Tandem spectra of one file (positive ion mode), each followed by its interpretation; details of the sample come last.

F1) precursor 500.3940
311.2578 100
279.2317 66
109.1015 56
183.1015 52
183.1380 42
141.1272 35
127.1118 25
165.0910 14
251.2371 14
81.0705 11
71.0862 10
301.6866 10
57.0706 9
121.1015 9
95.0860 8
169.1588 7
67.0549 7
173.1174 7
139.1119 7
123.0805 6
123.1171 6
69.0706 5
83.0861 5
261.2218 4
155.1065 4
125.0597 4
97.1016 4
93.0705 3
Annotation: Likely formula C28H50O6 ([M+NH4]+, ion C28H54NO6+). Eluted at 675 s.
Fragment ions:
m/z 57.0706 C4H9+
m/z 67.0549 C5H7+
m/z 69.0706 C5H9+
m/z 71.0862 C5H11+
m/z 81.0705 C6H9+
m/z 83.0861 C6H11+
m/z 95.0860 C7H11+
m/z 109.1015 C8H13+
m/z 121.1015 C9H13+
m/z 123.0805 C8H11O+
m/z 123.1171 C9H15+
m/z 127.1118 C8H15O+
m/z 139.1119 C9H15O+
m/z 141.1272 C9H17O+
m/z 155.1065 C9H15O2+
m/z 165.0910 C10H13O2+
m/z 169.1588 C11H21O+
m/z 173.1174 C9H17O3+
m/z 183.1015 C10H15O3+
m/z 183.1380 C11H19O2+
m/z 251.2371 C17H31O+
m/z 261.2218 C18H29O+
m/z 279.2317 C18H31O2+
m/z 311.2578 C19H35O3+ (loss of C9H19NO3)

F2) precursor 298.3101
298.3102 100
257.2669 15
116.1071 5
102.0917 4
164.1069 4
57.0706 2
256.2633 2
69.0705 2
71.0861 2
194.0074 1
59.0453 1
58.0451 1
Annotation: Likely formula C19H39NO ([M+H]+, ion C19H40NO+). Eluted at 708 s.

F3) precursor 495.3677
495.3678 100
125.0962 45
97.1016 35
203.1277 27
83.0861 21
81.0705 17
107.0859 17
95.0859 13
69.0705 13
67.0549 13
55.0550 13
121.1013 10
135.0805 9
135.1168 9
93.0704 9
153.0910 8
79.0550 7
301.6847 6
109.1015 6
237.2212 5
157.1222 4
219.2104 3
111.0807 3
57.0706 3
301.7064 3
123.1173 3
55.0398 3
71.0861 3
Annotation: Best ion formula, uncertain: C29H51O6+. Eluted at 705 s.
Fragment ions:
m/z 55.0550 C4H7+
m/z 57.0706 C4H9+
m/z 67.0549 C5H7+
m/z 69.0705 C5H9+
m/z 71.0861 C5H11+
m/z 79.0550 C6H7+
m/z 81.0705 C6H9+
m/z 83.0861 C6H11+
m/z 93.0704 C7H9+
m/z 95.0859 C7H11+
m/z 97.1016 C7H13+
m/z 107.0859 C8H11+
m/z 109.1015 C8H13+
m/z 111.0807 C7H11O+
m/z 121.1013 C9H13+
m/z 123.1173 C9H15+
m/z 125.0962 C8H13O+
m/z 135.0805 C9H11O+
m/z 135.1168 C10H15+
m/z 153.0910 C9H13O2+
m/z 157.1222 C9H17O2+
m/z 203.1277 C10H19O4+
m/z 219.2104 C16H27+
m/z 237.2212 C16H29O+
m/z 495.3678 C29H51O6+ precursor

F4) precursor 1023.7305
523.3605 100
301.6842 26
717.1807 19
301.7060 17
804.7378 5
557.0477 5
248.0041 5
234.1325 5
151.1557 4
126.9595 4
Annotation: Composition C56H104NaO14+; not identified further. Another ion of the same compound would help confirm this. Some main peaks are unassigned, so the spectrum may be mixed. Eluted at 724 s.

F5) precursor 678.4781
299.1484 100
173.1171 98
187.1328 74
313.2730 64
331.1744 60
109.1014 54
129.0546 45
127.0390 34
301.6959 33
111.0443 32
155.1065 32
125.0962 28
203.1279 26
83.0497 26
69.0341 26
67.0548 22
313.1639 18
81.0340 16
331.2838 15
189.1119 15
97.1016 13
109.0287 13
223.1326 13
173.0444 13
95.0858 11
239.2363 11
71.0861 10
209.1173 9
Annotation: Small ions: 173.1171 C9H17O3+, 155.1065 C9H15O2+, 129.0546 C6H9O3+, 127.0390 C6H7O3+, 125.0962 C8H13O+, 111.0443 C6H7O2+, 109.1014 C8H13+, 109.0287 C6H5O2+, 97.1016 C7H13+, 95.0858 C7H11+, 83.0497 C5H7O+, 81.0340 C5H5O+, 71.0861 C5H11+. Eluted at 698 s.

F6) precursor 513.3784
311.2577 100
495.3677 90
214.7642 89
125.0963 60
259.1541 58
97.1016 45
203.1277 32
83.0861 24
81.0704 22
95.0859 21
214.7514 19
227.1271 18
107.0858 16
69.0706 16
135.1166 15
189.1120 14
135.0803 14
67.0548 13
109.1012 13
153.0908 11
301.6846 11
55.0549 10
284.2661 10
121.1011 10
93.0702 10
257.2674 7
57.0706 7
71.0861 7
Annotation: Likely formula C29H52O7 ([M+H]+, ion C29H53O7+). Likely class: Glycerolipids. Eluted at 705 s.
Fragment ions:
m/z 55.0549 C4H7+
m/z 57.0706 C4H9+
m/z 67.0548 C5H7+
m/z 69.0706 C5H9+
m/z 71.0861 C5H11+
m/z 81.0704 C6H9+
m/z 83.0861 C6H11+
m/z 93.0702 C7H9+
m/z 95.0859 C7H11+
m/z 97.1016 C7H13+
m/z 107.0858 C8H11+
m/z 109.1012 C8H13+
m/z 121.1011 C9H13+
m/z 125.0963 C8H13O+
m/z 135.0803 C9H11O+
m/z 135.1166 C10H15+
m/z 153.0908 C9H13O2+
m/z 189.1120 C9H17O4+
m/z 203.1277 C10H19O4+
m/z 259.1541 C13H23O5+
m/z 311.2577 C19H35O3+
m/z 495.3677 C29H51O6+ (loss of H2O)

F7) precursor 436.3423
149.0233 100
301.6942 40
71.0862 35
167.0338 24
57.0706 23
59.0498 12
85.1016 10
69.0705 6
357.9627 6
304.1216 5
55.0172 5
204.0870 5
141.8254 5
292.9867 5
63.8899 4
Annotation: Likely formula C26H42O4 ([M+NH4]+, ion C26H46NO4+). Likely class: Benzene and substituted derivatives. Eluted at 726 s.
Fragment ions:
m/z 55.0172 C3H3O+
m/z 57.0706 C4H9+
m/z 59.0498 C3H7O+
m/z 69.0705 C5H9+
m/z 71.0862 C5H11+
m/z 85.1016 C6H13+
m/z 149.0233 C8H5O3+
m/z 167.0338 C8H7O4+
Candidates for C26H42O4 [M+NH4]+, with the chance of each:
Dinonyl phthalate, CCCCCCCCCOC(=O)c1ccccc1C(=O)OCCCCCCCCC: 11%
Octyl decyl phthalate, CCCCCCCCCCOC(=O)c1ccccc1C(=O)OCCCCCCCC: 5%
1-O-heptyl 2-O-undecyl benzene-1,2-dicarboxylate, CCCCCCCCCCCOC(=O)c1ccccc1C(=O)OCCCCCCC: 4%
bis(2-ethylheptyl) benzene-1,2-dicarboxylate, CCCCCC(CC)COC(=O)c1ccccc1C(=O)OCC(CC)CCCCC: 3%
other: 77%

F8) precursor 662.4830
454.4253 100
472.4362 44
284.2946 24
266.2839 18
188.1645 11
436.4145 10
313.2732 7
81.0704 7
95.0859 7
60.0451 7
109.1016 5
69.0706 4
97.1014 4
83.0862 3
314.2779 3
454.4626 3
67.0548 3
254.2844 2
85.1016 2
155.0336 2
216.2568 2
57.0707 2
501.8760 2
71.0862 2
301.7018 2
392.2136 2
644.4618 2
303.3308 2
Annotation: Best ion formula, uncertain: C35H68NO10+. Eluted at 725 s.
Fragment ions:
m/z 60.0451 C2H6NO+
m/z 69.0706 C5H9+
m/z 81.0704 C6H9+
m/z 95.0859 C7H11+
m/z 109.1016 C8H13+
m/z 188.1645 C10H22NO2+
m/z 266.2839 C18H36N+
m/z 284.2946 C18H38NO+
m/z 436.4145 C28H54NO2+
m/z 454.4253 C28H56NO3+
m/z 472.4362 C28H58NO4+ (loss of C7H10O6)

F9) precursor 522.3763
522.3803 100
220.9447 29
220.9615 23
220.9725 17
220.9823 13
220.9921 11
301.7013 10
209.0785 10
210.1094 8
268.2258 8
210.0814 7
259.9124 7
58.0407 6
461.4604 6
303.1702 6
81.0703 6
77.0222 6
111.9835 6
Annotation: Composition C28H53NNaO6+; not identified further. Another ion of the same compound would help confirm this. Eluted at 692 s.

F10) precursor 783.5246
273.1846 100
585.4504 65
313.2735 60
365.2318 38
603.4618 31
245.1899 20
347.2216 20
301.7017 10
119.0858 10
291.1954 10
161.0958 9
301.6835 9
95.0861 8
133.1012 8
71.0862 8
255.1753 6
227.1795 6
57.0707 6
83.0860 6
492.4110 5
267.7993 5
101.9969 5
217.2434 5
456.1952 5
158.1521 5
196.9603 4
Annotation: Losses from the precursor: C6H12O6 to 603.4618. Small ions: 133.1012 C10H13+, 119.0858 C9H11+, 95.0861 C7H11+, 83.0860 C6H11+. Eluted at 687 s.

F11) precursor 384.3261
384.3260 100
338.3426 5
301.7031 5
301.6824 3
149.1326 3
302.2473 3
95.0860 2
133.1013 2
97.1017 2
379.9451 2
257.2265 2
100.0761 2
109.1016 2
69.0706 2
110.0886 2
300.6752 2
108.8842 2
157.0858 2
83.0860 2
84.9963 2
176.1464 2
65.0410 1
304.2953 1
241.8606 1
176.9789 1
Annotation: Small ions: 157.0858 C8H13O3+, 149.1326 C11H17+, 133.1013 C10H13+, 109.1016 C8H13+, 100.0761 C5H10NO+, 97.1017 C7H13+, 95.0860 C7H11+, 83.0860 C6H11+. Eluted at 719 s.

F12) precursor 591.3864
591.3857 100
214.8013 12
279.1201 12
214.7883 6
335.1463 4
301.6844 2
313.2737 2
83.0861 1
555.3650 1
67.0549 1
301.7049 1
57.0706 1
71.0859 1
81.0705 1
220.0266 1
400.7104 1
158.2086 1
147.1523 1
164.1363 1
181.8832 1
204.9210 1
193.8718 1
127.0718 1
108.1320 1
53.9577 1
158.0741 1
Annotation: Best ion formula, uncertain: C32H56NaO8+. Eluted at 719 s.

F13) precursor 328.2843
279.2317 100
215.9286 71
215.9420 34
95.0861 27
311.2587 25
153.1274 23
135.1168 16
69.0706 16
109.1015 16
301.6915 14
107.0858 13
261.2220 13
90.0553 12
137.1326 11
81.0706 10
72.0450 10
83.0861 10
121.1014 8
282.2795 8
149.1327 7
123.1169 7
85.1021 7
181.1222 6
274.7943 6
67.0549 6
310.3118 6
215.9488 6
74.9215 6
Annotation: A weak lead: FA 18:2;O methyl ester, C19H34O3, [M+NH4]+. Eluted at 669 s.
Fragment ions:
m/z 67.0549 C5H7+
m/z 69.0706 C5H9+
m/z 81.0706 C6H9+
m/z 83.0861 C6H11+
m/z 85.1021 C6H13+
m/z 95.0861 C7H11+
m/z 107.0858 C8H11+
m/z 109.1015 C8H13+
m/z 121.1014 C9H13+
m/z 123.1169 C9H15+
m/z 135.1168 C10H15+ (loss of C9H23NO3)
m/z 137.1326 C10H17+ (loss of C9H21NO3)
m/z 149.1327 C11H17+ (loss of C8H21NO3)
m/z 153.1274 C10H17O+ (loss of C9H21NO2)
m/z 261.2220 C18H29O+ (loss of CH9NO2)
m/z 279.2317 C18H31O2+ (loss of CH7NO)
m/z 282.2795 C18H36NO+ (loss of CH2O2)
m/z 311.2587 C19H35O3+ (loss of NH3)

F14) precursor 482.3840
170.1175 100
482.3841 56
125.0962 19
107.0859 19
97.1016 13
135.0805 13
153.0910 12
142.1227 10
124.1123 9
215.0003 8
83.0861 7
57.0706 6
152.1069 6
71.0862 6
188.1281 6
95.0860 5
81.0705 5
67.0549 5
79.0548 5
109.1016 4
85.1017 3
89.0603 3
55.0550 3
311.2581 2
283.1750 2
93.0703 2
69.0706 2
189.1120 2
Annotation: Best ion formula, uncertain: C28H52NO5+. Another ion of the same compound would help confirm this. Eluted at 690 s.
Fragment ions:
m/z 57.0706 C4H9+
m/z 67.0549 C5H7+
m/z 71.0862 C5H11+
m/z 79.0548 C6H7+
m/z 81.0705 C6H9+
m/z 83.0861 C6H11+
m/z 95.0860 C7H11+
m/z 97.1016 C7H13+
m/z 107.0859 C8H11+
m/z 109.1016 C8H13+
m/z 124.1123 C8H14N+
m/z 125.0962 C8H13O+
m/z 135.0805 C9H11O+
m/z 142.1227 C8H16NO+
m/z 152.1069 C9H14NO+
m/z 153.0910 C9H13O2+
m/z 170.1175 C9H16NO2+
m/z 188.1281 C9H18NO3+
m/z 482.3841 C28H52NO5+ precursor

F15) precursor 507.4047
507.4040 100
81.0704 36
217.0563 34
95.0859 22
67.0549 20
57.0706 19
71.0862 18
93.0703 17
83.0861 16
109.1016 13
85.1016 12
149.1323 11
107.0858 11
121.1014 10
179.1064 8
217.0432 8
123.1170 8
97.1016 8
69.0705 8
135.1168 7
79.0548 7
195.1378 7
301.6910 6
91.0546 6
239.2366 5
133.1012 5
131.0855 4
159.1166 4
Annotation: Best ion formula, uncertain: C31H55O5+. Eluted at 685 s.
Fragment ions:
m/z 57.0706 C4H9+
m/z 67.0549 C5H7+
m/z 69.0705 C5H9+
m/z 71.0862 C5H11+
m/z 79.0548 C6H7+
m/z 81.0704 C6H9+
m/z 83.0861 C6H11+
m/z 85.1016 C6H13+
m/z 91.0546 C7H7+
m/z 93.0703 C7H9+
m/z 95.0859 C7H11+
m/z 97.1016 C7H13+
m/z 107.0858 C8H11+
m/z 109.1016 C8H13+
m/z 121.1014 C9H13+
m/z 123.1170 C9H15+
m/z 131.0855 C10H11+
m/z 133.1012 C10H13+
m/z 135.1168 C10H15+
m/z 149.1323 C11H17+
m/z 159.1166 C12H15+
m/z 179.1064 C11H15O2+
m/z 195.1378 C12H19O2+
m/z 239.2366 C16H31O+
m/z 507.4040 C31H55O5+ precursor

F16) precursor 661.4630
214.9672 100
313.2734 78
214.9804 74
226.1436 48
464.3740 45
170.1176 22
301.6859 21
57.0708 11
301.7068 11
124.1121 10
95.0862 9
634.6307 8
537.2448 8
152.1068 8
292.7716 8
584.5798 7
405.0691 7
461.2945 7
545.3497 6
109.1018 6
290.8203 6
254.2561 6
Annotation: Small ions: 170.1176 C9H16NO2+, 124.1121 C8H14N+, 109.1018 C8H13+. Eluted at 674 s.

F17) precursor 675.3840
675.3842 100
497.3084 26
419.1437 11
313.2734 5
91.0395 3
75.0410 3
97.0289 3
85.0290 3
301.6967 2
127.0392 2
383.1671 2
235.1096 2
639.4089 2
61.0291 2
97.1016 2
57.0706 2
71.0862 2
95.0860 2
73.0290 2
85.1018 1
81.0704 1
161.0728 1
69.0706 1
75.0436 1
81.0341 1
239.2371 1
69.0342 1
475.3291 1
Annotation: Small ions: 127.0392 C6H7O3+, 97.1016 C7H13+, 97.0289 C5H5O2+, 95.0860 C7H11+, 91.0395 C3H7O3+, 85.1018 C6H13+, 85.0290 C4H5O2+. Eluted at 712 s.

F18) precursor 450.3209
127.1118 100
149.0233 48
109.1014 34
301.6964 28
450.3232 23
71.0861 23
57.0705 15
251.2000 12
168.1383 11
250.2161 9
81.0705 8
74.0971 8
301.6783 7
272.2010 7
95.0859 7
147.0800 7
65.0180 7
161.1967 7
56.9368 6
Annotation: Likely formula C26H40O5 ([M+NH4]+, ion C26H44NO5+). Eluted at 658 s.
Fragment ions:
m/z 57.0705 C4H9+
m/z 71.0861 C5H11+
m/z 81.0705 C6H9+
m/z 95.0859 C7H11+
m/z 109.1014 C8H13+
m/z 127.1118 C8H15O+
m/z 147.0800 C10H11O+
m/z 149.0233 C8H5O3+
m/z 168.1383 C10H18NO+
m/z 250.2161 C16H28NO+
m/z 272.2010 C18H26NO+ (loss of C8H18O4)
m/z 450.3232 C26H44NO5+ precursor

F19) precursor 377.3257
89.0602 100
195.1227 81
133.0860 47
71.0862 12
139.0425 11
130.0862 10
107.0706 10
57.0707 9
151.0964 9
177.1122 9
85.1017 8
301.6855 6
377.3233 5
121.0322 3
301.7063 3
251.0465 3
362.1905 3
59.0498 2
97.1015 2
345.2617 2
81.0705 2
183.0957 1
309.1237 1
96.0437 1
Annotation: Tentatively 2-[2-[2-(2-tridecoxyethoxy)ethoxy]ethoxy]ethanol, CCCCCCCCCCCCCOCCOCCOCCOCCO or a related isomer (C21H44O5, [M+H]+). Likely class: Organooxygen compounds. Eluted at 667 s.
Fragment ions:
m/z 57.0707 C4H9+
m/z 71.0862 C5H11+
m/z 85.1017 C6H13+
m/z 107.0706 C4H11O3+
m/z 151.0964 C6H15O4+
m/z 195.1227 C8H19O5+ (loss of C13H26)
m/z 377.3233 C21H45O5+ precursor
Candidates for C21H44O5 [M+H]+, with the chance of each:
2-[2-[2-(2-tridecoxyethoxy)ethoxy]ethoxy]ethanol, CCCCCCCCCCCCCOCCOCCOCCOCCO: 57%
other: 43%

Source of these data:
Source given for the study: Synechococcus and Environmental
Instrument: Q-Exactive HF
Preparation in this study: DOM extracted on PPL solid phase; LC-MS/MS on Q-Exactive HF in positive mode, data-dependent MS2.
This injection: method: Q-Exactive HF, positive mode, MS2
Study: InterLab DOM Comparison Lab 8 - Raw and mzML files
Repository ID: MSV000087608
